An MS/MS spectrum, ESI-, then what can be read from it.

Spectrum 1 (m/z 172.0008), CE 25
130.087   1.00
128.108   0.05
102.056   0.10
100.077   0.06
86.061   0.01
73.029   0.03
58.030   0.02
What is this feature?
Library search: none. Formula: undetermined. Observed at 16.4 min.

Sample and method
Sample origin: Mus musculus
Instrument: Thermo Scientific Orbitrap Fusion
Material: liver
Method: hexose and pentose phosphate analysis with 13C yeast extract standard
Treatment: 5% glycerol in drinking water
Time: 2 days
Genotype: Slc25a13 and Gpd2 double knockout
Sample: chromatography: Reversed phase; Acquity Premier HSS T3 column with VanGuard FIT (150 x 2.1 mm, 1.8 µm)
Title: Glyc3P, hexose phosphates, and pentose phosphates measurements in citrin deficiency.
